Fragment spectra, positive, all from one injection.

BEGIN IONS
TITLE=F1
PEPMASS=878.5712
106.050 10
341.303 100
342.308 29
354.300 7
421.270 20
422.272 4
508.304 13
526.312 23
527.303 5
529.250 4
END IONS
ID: Best ion formula, uncertain: C45H85NO13P+. A better scan would help confirm this. Eluted at 451 s.

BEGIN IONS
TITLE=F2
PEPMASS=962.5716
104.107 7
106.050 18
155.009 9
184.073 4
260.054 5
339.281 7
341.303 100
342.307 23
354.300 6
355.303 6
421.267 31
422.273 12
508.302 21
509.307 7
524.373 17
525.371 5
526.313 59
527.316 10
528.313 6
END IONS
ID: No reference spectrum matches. Formula: undetermined. By mass alone: 106.050 C3H8NO3+, 104.107 C5H14NO+. Eluted at 452 s.

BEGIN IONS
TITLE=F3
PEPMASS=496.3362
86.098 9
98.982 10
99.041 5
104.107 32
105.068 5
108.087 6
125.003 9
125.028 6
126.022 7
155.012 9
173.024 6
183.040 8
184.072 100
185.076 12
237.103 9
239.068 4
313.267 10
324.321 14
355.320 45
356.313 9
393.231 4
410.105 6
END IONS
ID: Composition C24H51NO7P+; not identified further. A better scan would help confirm this. Eluted at 453 s.
Assigned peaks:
104.107 C5H14NO+
184.072 C5H15NO4P+
239.068 C8H16O6P+
355.320 C22H43O3+

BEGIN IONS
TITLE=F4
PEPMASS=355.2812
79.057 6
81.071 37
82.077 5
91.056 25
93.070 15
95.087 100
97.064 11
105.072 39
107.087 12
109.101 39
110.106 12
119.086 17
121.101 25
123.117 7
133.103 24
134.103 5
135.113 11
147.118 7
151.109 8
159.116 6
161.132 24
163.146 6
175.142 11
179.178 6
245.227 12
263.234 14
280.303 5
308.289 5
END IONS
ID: Composition C21H39O4+; not identified further. A better scan would help confirm this. Much of the strong signal is not assigned to this ion. Eluted at 466 s.

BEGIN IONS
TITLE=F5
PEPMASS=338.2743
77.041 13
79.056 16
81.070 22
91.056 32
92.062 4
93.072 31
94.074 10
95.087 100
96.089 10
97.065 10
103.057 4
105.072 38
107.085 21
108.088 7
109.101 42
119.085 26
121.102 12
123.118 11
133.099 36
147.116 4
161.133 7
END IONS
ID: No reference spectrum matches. Formula: undetermined. By mass alone: 119.085 C9H11+, 109.101 C8H13+, 107.085 C8H11+, 97.065 C6H9O+, 81.070 C6H9+. Eluted at 467 s.

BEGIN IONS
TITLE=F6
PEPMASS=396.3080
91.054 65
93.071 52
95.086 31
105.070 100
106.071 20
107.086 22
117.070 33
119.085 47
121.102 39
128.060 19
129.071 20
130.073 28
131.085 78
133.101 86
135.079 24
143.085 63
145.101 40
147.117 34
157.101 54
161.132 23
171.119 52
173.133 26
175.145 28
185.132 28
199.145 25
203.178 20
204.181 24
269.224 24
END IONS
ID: A weak lead: MG 20:4, C23H38O4, [M+NH4]+. Eluted at 469 s.
Assigned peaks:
91.054 C7H7+
95.086 C7H11+
105.070 C8H9+
107.086 C8H11+
117.070 C9H9+
119.085 C9H11+
121.102 C9H13+
131.085 C10H11+
133.101 C10H13+
143.085 C11H11+
145.101 C11H13+
147.117 C11H15+
157.101 C12H13+
161.132 C12H17+
173.133 C13H17+
185.132 C14H17+

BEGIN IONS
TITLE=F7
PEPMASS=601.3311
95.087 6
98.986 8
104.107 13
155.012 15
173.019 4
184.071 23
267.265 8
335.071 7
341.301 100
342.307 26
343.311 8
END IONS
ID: Best ion formula, uncertain: C27H54O12P+. A better scan would help confirm this. Eluted at 470 s.

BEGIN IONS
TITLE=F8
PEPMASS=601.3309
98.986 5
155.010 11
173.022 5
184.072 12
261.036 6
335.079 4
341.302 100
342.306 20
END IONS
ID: Best ion formula, uncertain: C27H54O12P+. A better scan would help confirm this. Eluted at 471 s.

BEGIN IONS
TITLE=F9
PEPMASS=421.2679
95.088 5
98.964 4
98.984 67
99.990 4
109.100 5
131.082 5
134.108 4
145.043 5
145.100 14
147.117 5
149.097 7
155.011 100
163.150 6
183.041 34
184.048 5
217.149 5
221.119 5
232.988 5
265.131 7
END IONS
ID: Best ion formula, uncertain: C21H42O6P+. This ion alone may not settle the call. Eluted at 490 s.
Assigned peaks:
98.984 H4O4P+
109.100 C8H13+
145.100 C11H13+
147.117 C11H15+
155.011 C3H8O5P+
183.041 C5H12O5P+

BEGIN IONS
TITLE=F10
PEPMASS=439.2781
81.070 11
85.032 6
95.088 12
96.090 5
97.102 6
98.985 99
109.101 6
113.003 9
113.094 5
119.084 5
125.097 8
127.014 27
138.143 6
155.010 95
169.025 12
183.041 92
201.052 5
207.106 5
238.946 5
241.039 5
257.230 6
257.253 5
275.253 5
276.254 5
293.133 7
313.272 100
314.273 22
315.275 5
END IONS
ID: Best ion formula, uncertain: C21H44O7P+. This ion alone may not settle the call. Eluted at 491 s.

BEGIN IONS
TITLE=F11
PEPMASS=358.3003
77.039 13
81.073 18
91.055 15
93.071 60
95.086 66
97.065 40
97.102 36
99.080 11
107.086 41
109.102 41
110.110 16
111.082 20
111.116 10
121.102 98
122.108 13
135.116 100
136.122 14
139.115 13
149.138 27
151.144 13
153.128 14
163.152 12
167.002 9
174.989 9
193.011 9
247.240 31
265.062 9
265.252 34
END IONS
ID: Likely the lipid MG 18:1 (C21H40O4, [M+H]+). The selected precursor is its M+1 isotope peak. Eluted at 500 s.

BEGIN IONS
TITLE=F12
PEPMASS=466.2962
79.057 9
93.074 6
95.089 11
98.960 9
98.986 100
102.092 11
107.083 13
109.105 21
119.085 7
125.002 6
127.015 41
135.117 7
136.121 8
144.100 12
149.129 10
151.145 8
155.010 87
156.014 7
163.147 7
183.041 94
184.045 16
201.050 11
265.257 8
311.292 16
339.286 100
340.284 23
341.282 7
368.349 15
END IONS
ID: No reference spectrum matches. Formula: undetermined. By mass alone: 149.129 C6H17N2O2+, 135.117 C10H15+, 102.092 C5H12NO+. Eluted at 508 s.

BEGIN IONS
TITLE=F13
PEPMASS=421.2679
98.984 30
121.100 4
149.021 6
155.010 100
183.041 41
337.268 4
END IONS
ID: Best ion formula, uncertain: C21H42O6P+. Eluted at 516 s.
Assigned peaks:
98.984 H4O4P+
121.100 C9H13+
155.010 C3H8O5P+
183.041 C5H12O5P+

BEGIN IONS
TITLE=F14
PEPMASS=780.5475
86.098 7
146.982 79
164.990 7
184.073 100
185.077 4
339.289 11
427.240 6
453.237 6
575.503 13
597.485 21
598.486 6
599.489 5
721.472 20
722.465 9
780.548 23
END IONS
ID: Best ion formula, uncertain: C42H80NNaO8P+. Class: Glycerophospholipids. Eluted at 516 s.
Assigned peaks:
146.982 C2H5NaO4P+
339.289 C21H39O3+
453.237 C22H39NaO6P+
575.503 C37H67O4+
780.548 precursor

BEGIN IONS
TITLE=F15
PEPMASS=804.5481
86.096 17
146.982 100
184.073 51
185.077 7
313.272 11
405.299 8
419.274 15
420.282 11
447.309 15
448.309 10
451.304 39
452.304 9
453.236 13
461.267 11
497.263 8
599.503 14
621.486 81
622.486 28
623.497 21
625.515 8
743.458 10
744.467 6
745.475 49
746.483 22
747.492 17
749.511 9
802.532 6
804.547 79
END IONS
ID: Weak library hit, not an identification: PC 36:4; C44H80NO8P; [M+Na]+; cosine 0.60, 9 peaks. Formula: undetermined. By mass alone: 86.096 C5H12N+. Eluted at 516 s.

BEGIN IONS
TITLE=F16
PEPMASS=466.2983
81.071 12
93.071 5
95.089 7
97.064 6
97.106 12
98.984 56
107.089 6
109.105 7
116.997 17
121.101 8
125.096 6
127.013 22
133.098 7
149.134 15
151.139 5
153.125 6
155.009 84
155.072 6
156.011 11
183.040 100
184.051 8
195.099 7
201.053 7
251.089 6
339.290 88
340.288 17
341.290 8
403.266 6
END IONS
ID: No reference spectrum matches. Formula: undetermined. By mass alone: 125.096 C8H13O+, 121.101 C9H13+. Eluted at 522 s.

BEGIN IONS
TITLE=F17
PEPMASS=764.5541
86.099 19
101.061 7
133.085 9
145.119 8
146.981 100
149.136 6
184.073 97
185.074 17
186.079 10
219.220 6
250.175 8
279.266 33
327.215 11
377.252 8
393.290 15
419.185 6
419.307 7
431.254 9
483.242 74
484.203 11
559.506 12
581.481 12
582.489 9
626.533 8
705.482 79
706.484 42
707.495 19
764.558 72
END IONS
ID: Best ion formula, uncertain: C44H79NO7P+. Eluted at 531 s.

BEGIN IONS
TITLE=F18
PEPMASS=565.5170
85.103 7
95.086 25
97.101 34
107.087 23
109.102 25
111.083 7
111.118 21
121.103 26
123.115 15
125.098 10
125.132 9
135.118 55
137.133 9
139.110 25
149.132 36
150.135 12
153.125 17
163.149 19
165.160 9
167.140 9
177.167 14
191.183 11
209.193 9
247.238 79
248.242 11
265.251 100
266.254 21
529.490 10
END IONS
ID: Best ion formula, uncertain: C36H69O4+. A better scan would help confirm this. Eluted at 532 s.

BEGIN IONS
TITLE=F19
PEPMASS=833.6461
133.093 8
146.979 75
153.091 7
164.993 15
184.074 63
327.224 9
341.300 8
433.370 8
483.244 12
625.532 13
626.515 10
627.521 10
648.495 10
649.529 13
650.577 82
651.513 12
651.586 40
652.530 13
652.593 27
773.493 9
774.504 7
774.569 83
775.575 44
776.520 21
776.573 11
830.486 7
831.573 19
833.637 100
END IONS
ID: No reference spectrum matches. Formula: undetermined. Eluted at 534 s.

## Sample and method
Source: Mus musculus
Instrument: maXis 4G
Sample: extract: methanol-water (7:3); material: colon; treatment: vehicle
Data set: Bile acids gavage experiment
Keywords: bile acids, mice
